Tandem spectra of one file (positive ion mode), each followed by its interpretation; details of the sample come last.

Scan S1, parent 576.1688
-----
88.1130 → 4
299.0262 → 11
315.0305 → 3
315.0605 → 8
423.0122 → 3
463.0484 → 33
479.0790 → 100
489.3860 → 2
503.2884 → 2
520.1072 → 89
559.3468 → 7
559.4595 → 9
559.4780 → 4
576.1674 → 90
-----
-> Precursor loses C4H8 to 520.1072. Candidate ion formulas, none certain: C25H31NNaO13+, score 0.62. Top candidate: [M+Na]+ of C25H31NO13. Under C25H31NNaO13+: assigned ions: 520.1072 C21H23NNaO13+, 479.0790 C19H20NaO13+, 463.0484 C18H16NaO13+, 299.0262 C8H11O12+. Retention time: 274 s.

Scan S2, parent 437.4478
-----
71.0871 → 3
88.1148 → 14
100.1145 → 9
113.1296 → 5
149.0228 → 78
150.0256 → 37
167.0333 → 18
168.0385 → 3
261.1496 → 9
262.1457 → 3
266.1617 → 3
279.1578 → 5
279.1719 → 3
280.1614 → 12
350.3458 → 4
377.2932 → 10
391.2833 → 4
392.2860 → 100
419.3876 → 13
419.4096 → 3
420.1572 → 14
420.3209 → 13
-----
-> Best ion formula, uncertain: C28H57N2O+. This scan alone may not settle the call. Much of the strong signal is not assigned to this ion. Retention time: 270 s.

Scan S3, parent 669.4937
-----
59.0627 → 1
146.9796 → 1
363.1707 → 1
413.2786 → 1
464.4370 → 1
486.4286 → 14
587.3956 → 1
610.4213 → 23 = C32H62NNaO6P+ (C3H9N lost)
611.4547 → 1
669.4909 → 100 = C35H71N2NaO6P+ precursor
-----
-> A weak lead: SM 30:1;O2, C35H71N2O6P, [M+Na]+. Estimated probability 0.53. Retention time: 259 s.

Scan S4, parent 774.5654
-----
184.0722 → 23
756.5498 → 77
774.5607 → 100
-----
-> Best ion formula, uncertain: C42H81NO9P+. This scan alone may not settle the call. Retention time: 259 s.

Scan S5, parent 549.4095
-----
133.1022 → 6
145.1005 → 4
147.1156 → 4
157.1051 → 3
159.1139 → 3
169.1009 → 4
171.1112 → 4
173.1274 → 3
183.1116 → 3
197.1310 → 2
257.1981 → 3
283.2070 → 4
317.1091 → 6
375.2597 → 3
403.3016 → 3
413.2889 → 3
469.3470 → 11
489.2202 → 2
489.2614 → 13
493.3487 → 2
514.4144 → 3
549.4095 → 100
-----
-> Best ion formula, uncertain: C40H53O+. Retention time: 274 s.

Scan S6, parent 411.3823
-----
57.0725 → 1
67.0577 → 5
74.0982 → 1
81.0707 → 3 = C6H9+
88.1133 → 5
95.0873 → 3
109.1010 → 51 = C8H13+
127.1119 → 12 = C8H15O+
149.0225 → 1
152.0286 → 1
223.1046 → 1
267.2747 → 4
268.1586 → 1
310.1774 → 1
351.2524 → 2
393.3720 → 16 = C26H49O2+ (H2O lost)
394.2527 → 3
411.3831 → 100 = C26H51O3+ precursor
-----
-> Best ion formula, uncertain: C26H51O3+. This scan alone may not settle the call. Estimated probability 0.77. Retention time: 272 s.

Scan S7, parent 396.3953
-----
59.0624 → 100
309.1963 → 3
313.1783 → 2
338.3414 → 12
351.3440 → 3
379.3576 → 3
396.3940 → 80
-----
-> Best ion formula, uncertain: C24H50N3O+. This ion alone may not settle the call. Much of the strong signal is not assigned to this ion. Retention time: 268 s.

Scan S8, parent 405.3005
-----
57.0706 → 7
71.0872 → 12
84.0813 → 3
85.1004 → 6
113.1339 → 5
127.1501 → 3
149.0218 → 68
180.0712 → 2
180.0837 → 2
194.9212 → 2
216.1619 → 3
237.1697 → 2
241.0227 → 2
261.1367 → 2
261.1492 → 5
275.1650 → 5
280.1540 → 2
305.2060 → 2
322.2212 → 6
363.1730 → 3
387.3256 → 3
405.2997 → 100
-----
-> The ion is C25H41O4+. This scan alone may not settle the call. Retention time: 257 s.

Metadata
Organism: Homo sapiens
Study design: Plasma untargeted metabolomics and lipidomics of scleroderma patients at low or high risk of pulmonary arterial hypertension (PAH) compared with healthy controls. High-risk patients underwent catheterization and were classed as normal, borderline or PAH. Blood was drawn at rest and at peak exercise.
This injection: method: reversed-phase LC-MS, positive mode, QTOF; material: plasma; treatment: rest; clinical group: healthy control
Study: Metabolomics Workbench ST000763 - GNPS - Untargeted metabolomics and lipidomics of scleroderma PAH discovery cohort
